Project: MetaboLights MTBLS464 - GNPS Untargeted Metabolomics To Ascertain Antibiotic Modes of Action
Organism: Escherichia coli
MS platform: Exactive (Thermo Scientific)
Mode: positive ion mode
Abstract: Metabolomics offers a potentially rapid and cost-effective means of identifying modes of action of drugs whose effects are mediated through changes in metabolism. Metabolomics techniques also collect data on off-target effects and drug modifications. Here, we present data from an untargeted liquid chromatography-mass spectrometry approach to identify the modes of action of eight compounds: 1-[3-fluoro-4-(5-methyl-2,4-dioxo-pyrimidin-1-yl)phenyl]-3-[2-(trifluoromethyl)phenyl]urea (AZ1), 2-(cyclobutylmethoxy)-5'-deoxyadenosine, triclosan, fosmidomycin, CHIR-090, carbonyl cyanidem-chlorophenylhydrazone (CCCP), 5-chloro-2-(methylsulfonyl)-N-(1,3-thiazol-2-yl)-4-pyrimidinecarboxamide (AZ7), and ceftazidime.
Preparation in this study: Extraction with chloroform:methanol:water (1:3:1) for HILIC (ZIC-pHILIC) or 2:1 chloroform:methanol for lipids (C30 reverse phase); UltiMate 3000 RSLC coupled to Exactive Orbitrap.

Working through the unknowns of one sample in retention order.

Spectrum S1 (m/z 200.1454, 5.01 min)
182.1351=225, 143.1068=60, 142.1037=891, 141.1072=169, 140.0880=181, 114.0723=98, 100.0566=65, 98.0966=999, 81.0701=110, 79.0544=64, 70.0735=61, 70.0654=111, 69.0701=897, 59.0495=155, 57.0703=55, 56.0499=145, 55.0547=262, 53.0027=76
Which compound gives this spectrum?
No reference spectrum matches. No confident formula. Mass differences fit H2O to 182.1351. Small ions: 98.0966 C6H12N+, 81.0701 C6H9+, 79.0544 C6H7+, 70.0654 C4H8N+, 69.0701 C5H9+, 57.0703 C4H9+, 56.0499 C3H6N+, 55.0547 C4H7+.

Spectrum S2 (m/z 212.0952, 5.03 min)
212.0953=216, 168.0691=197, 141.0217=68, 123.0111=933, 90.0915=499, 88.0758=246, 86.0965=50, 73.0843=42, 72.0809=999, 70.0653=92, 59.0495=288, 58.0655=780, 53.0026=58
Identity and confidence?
Composition C7H18NO4S+; not identified further. Likely class: Organic sulfonic acids and derivatives.
Chance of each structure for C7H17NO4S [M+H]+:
C[N+](C)(CCO)CCCS(=O)(=O)[O-] (0.30)
other (0.70)
Assigned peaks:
53.0026: C3HO+
58.0655: C3H8N+
59.0495: C3H7O+
70.0653: C4H8N+
72.0809: C4H10N+
86.0965: C5H12N+
88.0758: C4H10NO+
90.0915: C4H12NO+
123.0111: C3H7O3S+
141.0217: C3H9O4S+
168.0691: C5H14NO3S+
212.0953: precursor

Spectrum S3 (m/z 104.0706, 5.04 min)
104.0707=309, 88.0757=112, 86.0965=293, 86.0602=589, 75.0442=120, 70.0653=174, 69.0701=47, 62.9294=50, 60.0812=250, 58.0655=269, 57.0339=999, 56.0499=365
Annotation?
[M+H]+ of C4H9NO2; probably 3-aminoisobutanoic acid, CC(CN)C(=O)O or a near isomer. Likely class: Carboxylic acids and derivatives.
Chance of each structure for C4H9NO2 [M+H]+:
3-aminoisobutanoic acid, CC(CN)C(=O)O (0.46)
other (0.54)
Assigned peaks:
56.0499: C3H6N+
57.0339: C3H5O+
58.0655: C3H8N+
60.0812: C3H10N+
75.0442: C3H7O2+
86.0602: C4H8NO+
104.0707: precursor

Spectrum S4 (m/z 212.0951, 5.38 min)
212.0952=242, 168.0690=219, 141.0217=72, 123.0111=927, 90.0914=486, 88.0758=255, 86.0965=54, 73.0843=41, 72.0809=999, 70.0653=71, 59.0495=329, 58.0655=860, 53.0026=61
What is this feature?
Composition C7H18NO4S+; not identified further. Likely class: Organic sulfonic acids and derivatives.
Chance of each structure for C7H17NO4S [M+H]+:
C[N+](C)(CCO)CCCS(=O)(=O)[O-] (0.30)
other (0.70)
Assigned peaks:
53.0026: C3HO+
58.0655: C3H8N+
59.0495: C3H7O+
70.0653: C4H8N+
72.0809: C4H10N+
86.0965: C5H12N+
88.0758: C4H10NO+
90.0914: C4H12NO+
123.0111: C3H7O3S+
141.0217: C3H9O4S+
168.0690: C5H14NO3S+
212.0952: precursor

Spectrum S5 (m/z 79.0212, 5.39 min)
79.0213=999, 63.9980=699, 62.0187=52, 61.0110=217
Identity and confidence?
[M+H]+ of C2H6OS; probably Dimethyl sulfoxide, C[S+](C)[O-] or a near isomer.
Chance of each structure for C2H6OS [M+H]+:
Dimethyl sulfoxide, C[S+](C)[O-] (0.39)
other (0.61)
Assigned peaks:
61.0110: C2H5S+
79.0213: precursor

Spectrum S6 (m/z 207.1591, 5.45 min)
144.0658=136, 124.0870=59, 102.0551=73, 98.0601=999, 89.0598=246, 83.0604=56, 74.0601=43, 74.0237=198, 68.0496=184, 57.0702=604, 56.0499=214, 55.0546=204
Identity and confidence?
Best ion formula, uncertain: C10H23O4+. Much of the strong signal is not assigned to this ion.

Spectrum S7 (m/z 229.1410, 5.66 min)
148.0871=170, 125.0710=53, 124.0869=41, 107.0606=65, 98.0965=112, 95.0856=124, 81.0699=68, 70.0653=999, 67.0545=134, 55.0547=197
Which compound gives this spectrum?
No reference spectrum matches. Tentative formulas, best first: C8H17N6O2+, score 0.16. Small ions: 148.0871 C8H10N3+, 107.0606 C6H7N2+, 98.0965 C6H12N+, 70.0653 C4H8N+. Possible markers: 70.0653 (proline immonium).

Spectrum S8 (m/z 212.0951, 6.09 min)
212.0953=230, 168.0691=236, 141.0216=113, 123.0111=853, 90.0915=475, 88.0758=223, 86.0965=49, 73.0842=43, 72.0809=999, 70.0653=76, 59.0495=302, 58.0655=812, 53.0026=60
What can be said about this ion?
Composition C7H18NO4S+; not identified further. Likely class: Organic sulfonic acids and derivatives.
Chance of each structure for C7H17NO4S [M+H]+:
C[N+](C)(CCO)CCCS(=O)(=O)[O-] (0.30)
other (0.70)
Assigned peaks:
53.0026: C3HO+
58.0655: C3H8N+
59.0495: C3H7O+
70.0653: C4H8N+
72.0809: C4H10N+
86.0965: C5H12N+
88.0758: C4H10NO+
90.0915: C4H12NO+
123.0111: C3H7O3S+
141.0216: C3H9O4S+
168.0691: C5H14NO3S+
212.0953: precursor

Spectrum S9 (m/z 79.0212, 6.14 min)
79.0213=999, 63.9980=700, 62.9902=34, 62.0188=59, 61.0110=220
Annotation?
[M+H]+ of C2H6OS; probably Dimethyl sulfoxide, C[S+](C)[O-] or a near isomer.
Chance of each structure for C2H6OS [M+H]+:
Dimethyl sulfoxide, C[S+](C)[O-] (0.45)
other (0.55)
Assigned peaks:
61.0110: C2H5S+
62.9902: CH3OS+
79.0213: precursor

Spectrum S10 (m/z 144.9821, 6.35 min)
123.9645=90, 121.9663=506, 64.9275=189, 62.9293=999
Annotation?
Likely inorganic or metal-containing ion.

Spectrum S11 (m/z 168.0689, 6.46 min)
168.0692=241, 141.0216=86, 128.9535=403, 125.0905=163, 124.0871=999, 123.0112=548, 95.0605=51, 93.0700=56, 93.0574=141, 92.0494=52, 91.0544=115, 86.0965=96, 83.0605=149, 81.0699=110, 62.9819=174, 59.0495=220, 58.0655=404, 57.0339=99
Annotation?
Composition C5H14NO3S+; not identified further. Possibly formed in the source. Much of the strong signal is not assigned to this ion.

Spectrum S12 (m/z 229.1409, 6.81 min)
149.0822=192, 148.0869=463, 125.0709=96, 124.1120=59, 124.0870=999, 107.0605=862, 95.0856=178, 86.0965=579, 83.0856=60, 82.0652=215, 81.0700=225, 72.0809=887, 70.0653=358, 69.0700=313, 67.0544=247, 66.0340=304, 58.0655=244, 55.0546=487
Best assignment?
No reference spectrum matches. Tentative formulas, best first: C8H17N6O2+, score 0.19. Small ions: 149.0822 C7H9N4+, 148.0869 C8H10N3+, 124.1120 C8H14N+, 124.0870 C6H10N3+, 107.0605 C6H7N2+, 86.0965 C5H12N+, 82.0652 C5H8N+, 72.0809 C4H10N+, 70.0653 C4H8N+, 66.0340 C4H4N+, 58.0655 C3H8N+. Possible markers: 86.0965 (leucine or isoleucine immonium), 70.0653 (proline immonium).

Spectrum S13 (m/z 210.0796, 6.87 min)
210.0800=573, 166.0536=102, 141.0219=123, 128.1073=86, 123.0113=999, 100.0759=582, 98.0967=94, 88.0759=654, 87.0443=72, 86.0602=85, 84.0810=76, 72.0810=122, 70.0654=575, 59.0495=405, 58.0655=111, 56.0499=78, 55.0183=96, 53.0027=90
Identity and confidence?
Likely 3[N-Morpholino]propane sulfonic acid, O=S(=O)(O)CCCN1CCOCC1 (C7H15NO4S, [M+H]+). Likely class: Oxazinanes.
Chance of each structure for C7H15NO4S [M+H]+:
3[N-Morpholino]propane sulfonic acid, O=S(=O)(O)CCCN1CCOCC1 (0.81)
other (0.19)
Assigned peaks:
53.0027: C3HO+
55.0183: C3H3O+
56.0499: C3H6N+
58.0655: C3H8N+
59.0495: C3H7O+
70.0654: C4H8N+
72.0810: C4H10N+
84.0810: C5H10N+
86.0602: C4H8NO+ (piece *N1CCOCC1)
87.0443: C4H7O2+
88.0759: C4H10NO+ (piece *N1CCOCC1)
98.0967: C6H12N+
100.0759: C5H10NO+ methylene-morpholinium
123.0113: C3H7O3S+
128.1073: C7H14NO+ (piece *CCCN1CCOCC1)
141.0219: C3H9O4S+
166.0536: C5H12NO3S+
210.0800: precursor

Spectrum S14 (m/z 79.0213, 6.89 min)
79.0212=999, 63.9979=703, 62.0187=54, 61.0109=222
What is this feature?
[M+H]+ of C2H6OS; probably Dimethyl sulfoxide, C[S+](C)[O-] or a near isomer.
Chance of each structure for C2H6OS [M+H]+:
Dimethyl sulfoxide, C[S+](C)[O-] (0.45)
other (0.55)
Assigned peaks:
61.0109: C2H5S+
79.0212: precursor

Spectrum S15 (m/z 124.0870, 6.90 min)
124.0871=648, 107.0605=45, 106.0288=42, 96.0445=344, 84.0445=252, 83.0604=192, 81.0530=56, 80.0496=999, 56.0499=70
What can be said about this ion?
Likely formula C6H9N3 ([M+H]+, ion C6H10N3+).
Chance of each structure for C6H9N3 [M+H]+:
2-amino-4,6-dimethylpyrimidine, Cc1cc(C)nc(N)n1 (0.34)
2,5-dimethylpyrimidin-4-amine, Cc1ncc(C)c(N)n1 (0.06)
benzene-1,3,5-triamine, Nc1cc(N)cc(N)c1 (0.04)
other (0.56)
Assigned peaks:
56.0499: C3H6N+
80.0496: C5H6N+
83.0604: C4H7N2+
107.0605: C6H7N2+
124.0871: precursor

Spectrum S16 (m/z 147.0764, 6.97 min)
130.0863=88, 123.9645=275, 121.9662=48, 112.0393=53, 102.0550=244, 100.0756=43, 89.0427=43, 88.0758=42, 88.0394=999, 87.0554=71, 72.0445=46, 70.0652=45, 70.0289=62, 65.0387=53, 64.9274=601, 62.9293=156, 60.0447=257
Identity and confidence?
Tentatively Asparagine methyl ester, COC(=O)C(N)CC(N)=O (C5H10N2O3, [M+H]+). Likely class: Carboxylic acids and derivatives.
Chance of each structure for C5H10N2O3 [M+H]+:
Asparagine methyl ester, COC(=O)C(N)CC(N)=O (0.58)
other (0.42)
Assigned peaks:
60.0447: C2H6NO+
70.0289: C3H4NO+
70.0652: C4H8N+
72.0445: C3H6NO+
87.0554: C3H7N2O+
88.0394: C3H6NO2+
88.0758: C4H10NO+
102.0550: C4H8NO2+
112.0393: C5H6NO2+

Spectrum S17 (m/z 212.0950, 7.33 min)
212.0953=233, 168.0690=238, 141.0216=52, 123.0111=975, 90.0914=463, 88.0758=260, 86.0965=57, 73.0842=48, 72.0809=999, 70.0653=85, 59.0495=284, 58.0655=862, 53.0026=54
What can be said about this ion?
Composition C7H18NO4S+; not identified further. Likely class: Organic sulfonic acids and derivatives.
Chance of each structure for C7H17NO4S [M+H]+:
C[N+](C)(CCO)CCCS(=O)(=O)[O-] (0.30)
other (0.70)
Assigned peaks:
53.0026: C3HO+
58.0655: C3H8N+
59.0495: C3H7O+
70.0653: C4H8N+
72.0809: C4H10N+
86.0965: C5H12N+
88.0758: C4H10NO+
90.0914: C4H12NO+
123.0111: C3H7O3S+
141.0216: C3H9O4S+
168.0690: C5H14NO3S+
212.0953: precursor

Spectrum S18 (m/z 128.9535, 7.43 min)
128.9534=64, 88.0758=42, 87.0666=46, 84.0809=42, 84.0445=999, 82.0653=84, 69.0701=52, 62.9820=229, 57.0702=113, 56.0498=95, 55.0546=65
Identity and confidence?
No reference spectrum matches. No confident formula.

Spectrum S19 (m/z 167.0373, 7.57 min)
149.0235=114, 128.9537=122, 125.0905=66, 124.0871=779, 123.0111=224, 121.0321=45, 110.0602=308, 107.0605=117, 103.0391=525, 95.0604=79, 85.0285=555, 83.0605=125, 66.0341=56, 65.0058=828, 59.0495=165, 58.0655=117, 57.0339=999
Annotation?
Likely formula C5H10O4S ([M+H]+, ion C5H11O4S+).
Chance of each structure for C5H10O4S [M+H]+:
2-hydroxy-4-methylsulfinylbutanoic acid, CS(=O)CCC(O)C(=O)O (0.16)
glyceryl monothioglycolate, O=C(CS)OCC(O)CO (0.06)
other (0.78)
Assigned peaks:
57.0339: C3H5O+
59.0495: C3H7O+
65.0058: CH5OS+
85.0285: C4H5O2+
103.0391: C4H7O3+
121.0321: C4H9O2S+
123.0111: C3H7O3S+

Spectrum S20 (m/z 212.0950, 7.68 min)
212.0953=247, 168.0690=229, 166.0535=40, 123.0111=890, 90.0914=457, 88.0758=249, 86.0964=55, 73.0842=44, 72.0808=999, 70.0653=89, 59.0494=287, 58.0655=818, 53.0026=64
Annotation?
Composition C7H18NO4S+; not identified further. Likely class: Organic sulfonic acids and derivatives.
Chance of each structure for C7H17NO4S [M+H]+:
C[N+](C)(CCO)CCCS(=O)(=O)[O-] (0.30)
other (0.70)
Assigned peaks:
53.0026: C3HO+
58.0655: C3H8N+
59.0494: C3H7O+
70.0653: C4H8N+
72.0808: C4H10N+
86.0964: C5H12N+
88.0758: C4H10NO+
90.0914: C4H12NO+
123.0111: C3H7O3S+
166.0535: C5H12NO3S+
168.0690: C5H14NO3S+
212.0953: precursor

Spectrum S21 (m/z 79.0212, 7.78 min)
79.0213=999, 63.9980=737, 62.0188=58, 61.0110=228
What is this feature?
Dimethyl sulfoxide, C[S+](C)[O-]; C2H6OS, [M+H]+. No standard was run.
Chance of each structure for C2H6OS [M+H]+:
Dimethyl sulfoxide, C[S+](C)[O-] (0.91)
other (0.09)
Assigned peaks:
61.0110: C2H5S+
79.0213: precursor

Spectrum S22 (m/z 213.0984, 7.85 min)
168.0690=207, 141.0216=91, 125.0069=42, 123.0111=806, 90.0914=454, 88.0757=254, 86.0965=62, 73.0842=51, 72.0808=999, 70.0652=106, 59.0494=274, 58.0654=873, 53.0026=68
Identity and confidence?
Composition C7H18NO4S+; not identified further. Likely class: Organic sulfonic acids and derivatives. The selected precursor is its M+1 isotope peak.

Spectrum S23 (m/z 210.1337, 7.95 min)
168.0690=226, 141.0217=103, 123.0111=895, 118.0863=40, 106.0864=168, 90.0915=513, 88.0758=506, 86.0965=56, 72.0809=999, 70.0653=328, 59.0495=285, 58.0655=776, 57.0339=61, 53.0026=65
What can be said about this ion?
Best ion formula, uncertain: C8H20NO5+.
Chance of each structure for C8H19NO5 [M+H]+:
bis-tris, OCCN(CCO)C(CO)(CO)CO (0.15)
6-(ethylamino)hexane-1,2,3,4,5-pentol, CCNCC(O)C(O)C(O)C(O)CO (0.08)
other (0.77)
Assigned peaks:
53.0026: C3HO+
57.0339: C3H5O+
58.0655: C3H8N+
59.0495: C3H7O+
70.0653: C4H8N+
72.0809: C4H10N+
86.0965: C5H12N+
88.0758: C4H10NO+
90.0915: C4H12NO+
106.0864: C4H12NO2+
118.0863: C5H12NO2+

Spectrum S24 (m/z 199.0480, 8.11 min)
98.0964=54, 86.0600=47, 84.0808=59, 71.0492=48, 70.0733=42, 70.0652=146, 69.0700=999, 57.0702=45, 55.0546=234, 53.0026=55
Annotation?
[M+K]+ of C6H12N2O3; a weak lead is alanyl-L-alanine, CC(N)C(=O)NC(C)C(=O)O or something close to it. This ion alone may not settle the call.
Assigned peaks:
53.0026: C3HO+
55.0546: C4H7+
57.0702: C4H9+
69.0700: C5H9+
70.0652: C4H8N+
71.0492: C4H7O+
84.0808: C5H10N+
86.0600: C4H8NO+

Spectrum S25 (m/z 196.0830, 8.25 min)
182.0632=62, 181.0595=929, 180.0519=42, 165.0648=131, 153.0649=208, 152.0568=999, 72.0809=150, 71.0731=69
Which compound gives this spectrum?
Best ion formula, uncertain: C7H10N5O2+. The call may need more than this one scan.
Assigned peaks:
72.0809: C4H10N+
152.0568: C5H6N5O+
153.0649: C5H7N5O+•
165.0648: C6H7N5O+•
180.0519: C6H6N5O2+
181.0595: C6H7N5O2+•
